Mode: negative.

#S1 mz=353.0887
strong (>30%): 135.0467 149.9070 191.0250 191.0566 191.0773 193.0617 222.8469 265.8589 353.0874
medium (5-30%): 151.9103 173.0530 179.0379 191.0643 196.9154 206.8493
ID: Formula candidates: C14H17N4O5S- 0.10. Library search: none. Elutes at 222 s. CE 10.

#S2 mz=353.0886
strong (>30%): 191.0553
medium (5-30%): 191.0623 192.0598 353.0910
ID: Formula candidates: C14H17N4O5S- 0.10. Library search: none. Elutes at 220 s. CE 10.

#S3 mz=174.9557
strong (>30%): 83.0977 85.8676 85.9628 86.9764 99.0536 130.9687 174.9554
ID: Best ion formula, uncertain: CH5O6P2-. Much of the strong signal is not assigned to this ion. Elutes at 229 s. CE 10.

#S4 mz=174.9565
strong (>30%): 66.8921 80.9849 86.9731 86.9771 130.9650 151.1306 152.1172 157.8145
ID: Reads as inorganic or metal-containing ion. This scan alone may not settle the call. Elutes at 227 s. CE 10.

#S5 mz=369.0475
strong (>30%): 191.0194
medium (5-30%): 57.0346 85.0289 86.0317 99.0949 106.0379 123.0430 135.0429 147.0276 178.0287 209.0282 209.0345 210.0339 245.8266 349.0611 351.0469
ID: Formula candidates: C13H13N4O7S- 0.11. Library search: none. Elutes at 206 s. CE 10.

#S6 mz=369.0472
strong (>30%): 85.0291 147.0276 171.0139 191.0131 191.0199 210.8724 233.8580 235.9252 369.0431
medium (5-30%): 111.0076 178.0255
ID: Formula: undetermined. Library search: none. Elutes at 226 s. CE 10.

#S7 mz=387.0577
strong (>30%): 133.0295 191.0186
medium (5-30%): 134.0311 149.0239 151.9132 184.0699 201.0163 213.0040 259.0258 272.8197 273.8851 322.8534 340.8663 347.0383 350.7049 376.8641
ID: Formula candidates: C15H16ClN2O8- 0.15. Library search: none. Elutes at 206 s. CE 10.

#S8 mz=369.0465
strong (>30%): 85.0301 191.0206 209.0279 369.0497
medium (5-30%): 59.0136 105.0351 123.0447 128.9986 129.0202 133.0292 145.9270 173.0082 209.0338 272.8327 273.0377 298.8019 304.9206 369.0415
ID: Formula candidates: C14H14N2O8P- 0.42. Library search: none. Elutes at 201 s. CE 10.

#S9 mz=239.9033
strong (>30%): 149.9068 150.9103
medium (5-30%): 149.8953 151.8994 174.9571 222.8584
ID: Reads as inorganic or metal-containing ion. Elutes at 231 s. CE 10.

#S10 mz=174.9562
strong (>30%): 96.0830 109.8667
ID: Reads as inorganic or metal-containing ion. This scan alone may not settle the call. Elutes at 225 s. CE 10.

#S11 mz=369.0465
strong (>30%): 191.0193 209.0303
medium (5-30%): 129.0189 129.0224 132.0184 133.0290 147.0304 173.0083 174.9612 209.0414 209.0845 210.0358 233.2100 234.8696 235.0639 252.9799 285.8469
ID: Formula candidates: C14H14N2O8P- 0.60. The first would be C14H15N2O8P as [M-H]-. Assuming C14H14N2O8P-: peaks explained: 147.0304 C5H7O5-, 133.0290 C8H5O2-, 129.0189 C5H5O4-. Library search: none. Elutes at 204 s. CE 10.

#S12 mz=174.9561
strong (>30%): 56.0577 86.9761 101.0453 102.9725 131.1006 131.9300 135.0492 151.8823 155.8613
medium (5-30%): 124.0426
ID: Reads as inorganic or metal-containing ion. This scan alone may not settle the call. Elutes at 223 s. CE 10.

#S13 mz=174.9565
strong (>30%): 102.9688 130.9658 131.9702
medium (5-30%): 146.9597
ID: Reads as inorganic or metal-containing ion. Elutes at 228 s. CE 10.

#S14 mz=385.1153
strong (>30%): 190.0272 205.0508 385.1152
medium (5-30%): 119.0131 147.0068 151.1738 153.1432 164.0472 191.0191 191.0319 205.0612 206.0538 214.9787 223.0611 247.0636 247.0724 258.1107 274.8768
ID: Formula candidates: C15H21N4O6S- 0.31. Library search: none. Elutes at 233 s. CE 10.

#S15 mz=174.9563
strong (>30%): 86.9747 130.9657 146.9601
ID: Reads as inorganic or metal-containing ion. Elutes at 232 s. CE 10.

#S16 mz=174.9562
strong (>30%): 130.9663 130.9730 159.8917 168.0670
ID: Reads as inorganic or metal-containing ion. This scan alone may not settle the call. Elutes at 222 s. CE 10.

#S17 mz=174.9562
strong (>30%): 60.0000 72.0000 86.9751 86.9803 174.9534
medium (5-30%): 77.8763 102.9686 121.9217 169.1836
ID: Reads as inorganic or metal-containing ion. This scan alone may not settle the call. Elutes at 228 s. CE 10.

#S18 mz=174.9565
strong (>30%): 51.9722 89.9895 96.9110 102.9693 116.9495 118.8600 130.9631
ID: Reads as inorganic or metal-containing ion. This scan alone may not settle the call. Elutes at 217 s. CE 10.

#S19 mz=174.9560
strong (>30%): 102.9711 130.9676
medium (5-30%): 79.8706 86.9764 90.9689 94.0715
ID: Reads as inorganic or metal-containing ion. This scan alone may not settle the call. Elutes at 226 s. CE 10.

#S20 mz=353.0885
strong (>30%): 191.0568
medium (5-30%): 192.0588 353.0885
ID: Formula candidates: C15H18N2O6P- 0.21. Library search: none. The spectrum may be mixed. Elutes at 218 s. CE 10.

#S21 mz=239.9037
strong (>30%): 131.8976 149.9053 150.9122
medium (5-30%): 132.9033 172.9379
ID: Reads as inorganic or metal-containing ion. This scan alone may not settle the call. Elutes at 223 s. CE 10.

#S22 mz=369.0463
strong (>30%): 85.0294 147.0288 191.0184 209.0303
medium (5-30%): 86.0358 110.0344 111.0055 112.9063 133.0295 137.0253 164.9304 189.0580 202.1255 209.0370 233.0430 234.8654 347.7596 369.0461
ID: Formula: undetermined. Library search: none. Elutes at 204 s. CE 10.

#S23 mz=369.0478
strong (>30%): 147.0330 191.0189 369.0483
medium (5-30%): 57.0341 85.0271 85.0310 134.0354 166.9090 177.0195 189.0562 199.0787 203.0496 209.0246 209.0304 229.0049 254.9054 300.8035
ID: Formula: undetermined. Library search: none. Elutes at 210 s. CE 10.

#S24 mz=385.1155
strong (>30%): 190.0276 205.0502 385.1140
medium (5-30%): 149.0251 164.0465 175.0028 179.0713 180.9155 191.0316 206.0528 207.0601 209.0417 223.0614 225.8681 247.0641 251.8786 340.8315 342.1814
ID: Formula candidates: C15H21N4O6S- 0.12. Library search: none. Elutes at 233 s. CE 10.

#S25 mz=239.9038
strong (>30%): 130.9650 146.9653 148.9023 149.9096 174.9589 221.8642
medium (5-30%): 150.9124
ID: Reads as inorganic or metal-containing ion. This scan alone may not settle the call. Elutes at 232 s. CE 10.

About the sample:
Mass spectrometer: Waters SYNAPT G2-S
